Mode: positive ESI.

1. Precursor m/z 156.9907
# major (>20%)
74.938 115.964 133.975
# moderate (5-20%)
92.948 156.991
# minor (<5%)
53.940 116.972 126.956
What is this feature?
Likely inorganic or metal-containing ion. Retention time: 6.5 min.

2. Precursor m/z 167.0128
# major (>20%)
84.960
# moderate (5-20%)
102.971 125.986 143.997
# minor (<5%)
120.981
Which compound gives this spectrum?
Likely inorganic or metal-containing ion. Retention time: 6.5 min.

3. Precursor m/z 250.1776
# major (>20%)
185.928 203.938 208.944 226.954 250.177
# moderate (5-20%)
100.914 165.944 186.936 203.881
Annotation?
Likely inorganic or metal-containing ion. Retention time: 6.4 min.

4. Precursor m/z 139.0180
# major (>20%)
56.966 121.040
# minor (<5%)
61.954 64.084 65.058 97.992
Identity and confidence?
Likely calcium adduct ion: CaC4H7N2O+. A better scan would help confirm this. Retention time: 6.3 min.

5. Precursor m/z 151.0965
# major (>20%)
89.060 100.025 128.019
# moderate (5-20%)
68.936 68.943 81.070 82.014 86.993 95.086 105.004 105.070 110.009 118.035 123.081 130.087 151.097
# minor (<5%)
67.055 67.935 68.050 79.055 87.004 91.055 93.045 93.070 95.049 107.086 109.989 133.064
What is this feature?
Likely Triethylene glycol, OCCOCCOCCO (C6H14O4, [M+H]+). Much of the strong signal is not assigned to this ion. Retention time: 6.3 min.

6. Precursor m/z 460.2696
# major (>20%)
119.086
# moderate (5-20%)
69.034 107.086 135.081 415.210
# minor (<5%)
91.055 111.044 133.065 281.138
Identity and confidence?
Formula candidates: C26H38NO6+ 0.88. Under C26H38NO6+: main product ions: 135.081 C9H11O+, 119.086 C9H11+, 107.086 C8H11+, 69.034 C4H5O+. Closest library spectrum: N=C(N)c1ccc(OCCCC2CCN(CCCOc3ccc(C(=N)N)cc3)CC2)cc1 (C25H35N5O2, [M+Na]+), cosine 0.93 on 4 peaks; too weak to name it. Retention time: 6.2 min.

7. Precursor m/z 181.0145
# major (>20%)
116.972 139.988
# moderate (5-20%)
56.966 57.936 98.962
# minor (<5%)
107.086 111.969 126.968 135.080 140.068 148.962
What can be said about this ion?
Likely inorganic or metal-containing ion. Retention time: 6.3 min.

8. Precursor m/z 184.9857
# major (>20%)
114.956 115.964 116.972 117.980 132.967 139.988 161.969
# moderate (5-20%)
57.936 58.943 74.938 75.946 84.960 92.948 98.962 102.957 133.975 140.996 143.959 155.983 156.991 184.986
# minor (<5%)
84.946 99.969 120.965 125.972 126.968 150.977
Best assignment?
Likely inorganic or metal-containing ion. Retention time: 6.3 min.

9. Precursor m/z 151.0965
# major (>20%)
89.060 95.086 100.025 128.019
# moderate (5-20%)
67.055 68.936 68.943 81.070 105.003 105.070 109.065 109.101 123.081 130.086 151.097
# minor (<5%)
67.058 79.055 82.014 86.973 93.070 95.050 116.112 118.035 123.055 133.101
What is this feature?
Likely Triethylene glycol, OCCOCCOCCO (C6H14O4, [M+H]+). Retention time: 6.5 min.

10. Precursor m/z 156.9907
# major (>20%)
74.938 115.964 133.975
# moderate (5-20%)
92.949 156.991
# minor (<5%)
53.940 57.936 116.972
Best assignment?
Likely inorganic or metal-containing ion. Retention time: 6.4 min.

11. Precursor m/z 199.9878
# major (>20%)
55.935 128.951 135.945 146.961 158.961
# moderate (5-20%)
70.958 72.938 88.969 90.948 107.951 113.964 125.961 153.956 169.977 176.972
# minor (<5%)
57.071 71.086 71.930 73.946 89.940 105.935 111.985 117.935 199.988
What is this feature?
Likely inorganic or metal-containing ion. Retention time: 6.3 min.

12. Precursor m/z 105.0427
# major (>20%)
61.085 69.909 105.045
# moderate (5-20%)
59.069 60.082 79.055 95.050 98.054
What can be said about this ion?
Formula: undetermined. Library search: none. Retention time: 6.6 min.

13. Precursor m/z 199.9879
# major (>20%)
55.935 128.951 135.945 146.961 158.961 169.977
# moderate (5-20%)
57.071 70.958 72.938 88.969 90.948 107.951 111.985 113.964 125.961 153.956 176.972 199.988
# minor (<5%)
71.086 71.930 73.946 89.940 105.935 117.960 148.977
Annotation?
Likely inorganic or metal-containing ion. Retention time: 6.6 min.

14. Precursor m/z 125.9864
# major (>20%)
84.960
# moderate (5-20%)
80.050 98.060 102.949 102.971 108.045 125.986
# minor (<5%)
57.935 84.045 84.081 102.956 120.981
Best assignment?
Likely calcium adduct ion: CaC3H4NO2+. Retention time: 6.6 min.

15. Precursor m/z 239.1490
# major (>20%)
89.060 [C4H9O2+ from *CCOCCO] 133.086 [C6H13O3+ from *CCOCCOCCO]
# moderate (5-20%)
57.071 [C4H9+ (C6H14O6 lost)] 95.086 [C7H11+ (C3H12O6 lost)] 117.960 177.112 [C8H17O4+ from *CCOCCOCCOCCO] 239.148 [C10H23O6+ precursor]
# minor (<5%)
55.055 81.070 [C6H9+ (C4H14O6 lost)] 86.097 93.070 107.086 184.075 192.912 210.921
What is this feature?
Likely pentaethylene glycol, OCCOCCOCCOCCOCCO (C10H22O6, [M+H]+). Likely class: Organooxygen compounds. Retention time: 6.4 min.
Candidates for C10H22O6 [M+H]+, with the chance of each: pentaethylene glycol, OCCOCCOCCOCCOCCO 0.89 | none of these 0.11

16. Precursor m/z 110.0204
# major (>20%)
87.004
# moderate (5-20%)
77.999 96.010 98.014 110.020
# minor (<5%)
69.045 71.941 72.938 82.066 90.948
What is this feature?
Likely magnesium adduct ion: MgC2H4N3O+. A better scan would help confirm this. Retention time: 6.3 min.

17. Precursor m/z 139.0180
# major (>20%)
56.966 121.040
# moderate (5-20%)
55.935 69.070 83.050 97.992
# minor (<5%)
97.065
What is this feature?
Likely calcium adduct ion: CaC4H7N2O+. Retention time: 6.6 min.

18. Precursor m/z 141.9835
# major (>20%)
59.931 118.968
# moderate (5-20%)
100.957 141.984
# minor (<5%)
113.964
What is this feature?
Likely inorganic or metal-containing ion. A better scan would help confirm this. Retention time: 6.3 min.

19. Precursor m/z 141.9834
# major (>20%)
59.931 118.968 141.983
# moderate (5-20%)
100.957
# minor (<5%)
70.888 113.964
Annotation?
Likely inorganic or metal-containing ion. A better scan would help confirm this. Retention time: 6.5 min.

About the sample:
Instrument: Q Exactive
Study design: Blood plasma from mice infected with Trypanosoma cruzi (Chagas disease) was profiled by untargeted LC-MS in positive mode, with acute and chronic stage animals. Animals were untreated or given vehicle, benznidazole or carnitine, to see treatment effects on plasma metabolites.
Method: polar C18, positive mode, Q Exactive
Run type: pooled QC
Study: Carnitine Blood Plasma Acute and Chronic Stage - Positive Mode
